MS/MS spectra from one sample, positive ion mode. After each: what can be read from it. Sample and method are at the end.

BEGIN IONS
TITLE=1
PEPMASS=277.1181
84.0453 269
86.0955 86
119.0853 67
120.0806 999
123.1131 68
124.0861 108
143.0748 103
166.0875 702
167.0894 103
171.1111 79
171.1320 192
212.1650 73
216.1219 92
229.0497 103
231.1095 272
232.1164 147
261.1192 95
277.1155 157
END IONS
Ion C14H17N2O4+, likely [M+H]+ of C14H16N2O4; structure open. tR 176 s.

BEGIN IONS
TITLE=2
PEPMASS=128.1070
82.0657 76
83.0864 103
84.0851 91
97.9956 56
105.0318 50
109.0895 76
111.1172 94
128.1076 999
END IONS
Ion C7H14NO+, likely [M+H]+ of C7H13NO; structure open. tR 180 s.

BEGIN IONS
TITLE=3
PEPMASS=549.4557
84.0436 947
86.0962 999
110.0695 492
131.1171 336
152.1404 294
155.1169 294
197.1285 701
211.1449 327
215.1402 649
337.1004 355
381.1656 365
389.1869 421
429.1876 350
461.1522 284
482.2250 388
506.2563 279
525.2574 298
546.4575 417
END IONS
Low-mass fragments fit 131.1171 C6H15N2O+, 86.0962 C5H12N+. Commonly read as 86.0962 (leucine or isoleucine immonium), though other structures fit. tR 220 s.

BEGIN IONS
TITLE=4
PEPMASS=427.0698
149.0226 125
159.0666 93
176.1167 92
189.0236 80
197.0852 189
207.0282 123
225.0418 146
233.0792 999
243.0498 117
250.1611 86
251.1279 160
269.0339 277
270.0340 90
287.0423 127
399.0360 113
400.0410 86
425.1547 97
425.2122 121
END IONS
Low-mass fragments fit 159.0666 C8H7N4+, 149.0226 C8H5O3+. tR 232 s.

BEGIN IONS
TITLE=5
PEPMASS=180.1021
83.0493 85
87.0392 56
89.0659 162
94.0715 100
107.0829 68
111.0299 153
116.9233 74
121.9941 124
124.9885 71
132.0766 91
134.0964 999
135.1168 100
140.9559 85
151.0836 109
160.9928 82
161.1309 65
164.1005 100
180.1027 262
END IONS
Ion C10H14NO2+, likely [M+H]+ of C10H13NO2; structure open. Confidence 0.85. tR 238 s.
Fragment ions: 83.0493 C5H7O+ (loss of C5H7NO) | 134.0964 C9H12N+ (loss of CH2O2) | 180.1027 C10H14NO2+ precursor
Structure candidates for C10H13NO2 [M+H]+, most likely first: fusaric acid, CCCCc1ccc(C(=O)O)nc1 19% | other 81%

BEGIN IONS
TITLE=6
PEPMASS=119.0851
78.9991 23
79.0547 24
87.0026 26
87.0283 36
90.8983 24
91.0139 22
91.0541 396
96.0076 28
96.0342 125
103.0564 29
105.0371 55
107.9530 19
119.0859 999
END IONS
Tentative composition C9H11+. Confidence 0.70. tR 240 s.
Fragment ions: 79.0547 C6H7+ (loss of C3H4) | 91.0541 C7H7+ (loss of C2H4) | 119.0859 C9H11+ precursor

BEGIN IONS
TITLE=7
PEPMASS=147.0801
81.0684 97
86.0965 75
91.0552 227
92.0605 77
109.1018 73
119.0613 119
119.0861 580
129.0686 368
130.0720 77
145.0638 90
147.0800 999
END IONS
Mass differences fit H2O to 129.0686, CO to 119.0861. Low-mass fragments fit 86.0965 C5H12N+. tR 241 s.

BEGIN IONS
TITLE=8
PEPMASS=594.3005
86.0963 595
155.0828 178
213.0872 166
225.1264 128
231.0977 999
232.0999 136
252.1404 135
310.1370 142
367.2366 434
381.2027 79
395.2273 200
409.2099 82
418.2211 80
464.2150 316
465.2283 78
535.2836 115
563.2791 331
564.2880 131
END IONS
Mass differences fit CH2O to 564.2880. Low-mass fragments fit 86.0963 C5H12N+. Commonly read as 86.0963 (leucine or isoleucine immonium), though other structures fit. tR 254 s.

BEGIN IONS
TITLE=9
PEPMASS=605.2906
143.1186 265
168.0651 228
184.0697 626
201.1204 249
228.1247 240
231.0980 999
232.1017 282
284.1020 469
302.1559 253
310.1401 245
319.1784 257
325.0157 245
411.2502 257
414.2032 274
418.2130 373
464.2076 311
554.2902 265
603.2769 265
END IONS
Low-mass fragments fit 168.0651 C8H10NO3+. tR 254 s.

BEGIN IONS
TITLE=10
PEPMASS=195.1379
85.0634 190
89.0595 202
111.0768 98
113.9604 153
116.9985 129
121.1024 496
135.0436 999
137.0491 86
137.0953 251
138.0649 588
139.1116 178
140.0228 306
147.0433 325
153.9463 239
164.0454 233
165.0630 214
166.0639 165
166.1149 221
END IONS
Low-mass fragments fit 139.1116 C9H15O+, 137.0953 C9H13O+, 89.0595 C4H9O2+. Commonly read as 89.0595 (polyethylene glycol unit), though other structures fit. tR 269 s.

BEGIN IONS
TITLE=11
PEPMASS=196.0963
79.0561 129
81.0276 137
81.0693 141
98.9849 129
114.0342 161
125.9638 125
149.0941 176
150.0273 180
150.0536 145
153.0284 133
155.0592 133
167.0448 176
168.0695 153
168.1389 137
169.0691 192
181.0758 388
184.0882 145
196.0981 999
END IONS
Mass differences fit C2H6O to 150.0536. Low-mass fragments fit 81.0693 C6H9+. tR 277 s.

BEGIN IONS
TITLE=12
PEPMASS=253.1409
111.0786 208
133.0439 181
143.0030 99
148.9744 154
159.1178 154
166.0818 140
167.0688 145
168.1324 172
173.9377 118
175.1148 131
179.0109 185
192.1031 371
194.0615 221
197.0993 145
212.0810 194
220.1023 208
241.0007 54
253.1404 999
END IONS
Tentative composition C12H22NaO4+. Another ion of the same compound would help confirm this. Some main peaks are unassigned, so the spectrum may be mixed. tR 314 s.

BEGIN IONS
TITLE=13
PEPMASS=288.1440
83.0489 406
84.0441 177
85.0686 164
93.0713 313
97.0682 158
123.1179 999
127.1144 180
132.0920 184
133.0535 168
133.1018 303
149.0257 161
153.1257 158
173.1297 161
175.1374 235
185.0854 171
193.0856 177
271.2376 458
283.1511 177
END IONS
Low-mass fragments fit 84.0441 C4H6NO+, 83.0489 C5H7O+. Commonly read as 84.0441 (glutamate or glutamine fragment), though other structures fit. tR 339 s.

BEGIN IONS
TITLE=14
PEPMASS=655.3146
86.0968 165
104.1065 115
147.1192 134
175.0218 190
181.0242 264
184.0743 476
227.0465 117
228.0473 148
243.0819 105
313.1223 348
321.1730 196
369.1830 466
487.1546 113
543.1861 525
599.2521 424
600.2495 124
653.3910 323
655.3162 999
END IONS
Mass differences fit C4H8 to 599.2521. Low-mass fragments fit 104.1065 C5H14NO+. Commonly read as 104.1065 (choline), though other structures fit. tR 547 s.

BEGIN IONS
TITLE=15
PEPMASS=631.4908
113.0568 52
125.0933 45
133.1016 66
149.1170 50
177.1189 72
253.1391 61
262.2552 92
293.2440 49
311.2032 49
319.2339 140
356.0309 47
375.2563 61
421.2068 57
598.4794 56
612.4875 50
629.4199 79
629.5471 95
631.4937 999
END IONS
Low-mass fragments fit 149.1170 C7H17O3+. tR 791 s.

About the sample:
Sample origin: Homo sapiens
Instrument: maXis 4G
Preparation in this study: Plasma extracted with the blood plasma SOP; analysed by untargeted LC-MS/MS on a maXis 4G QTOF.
Material: blood plasma
Clinical group: healthy
Study: Nobel twin study blood plasma
Keywords: blood, serum, twins, NAFLD, Cirrhosis
Repository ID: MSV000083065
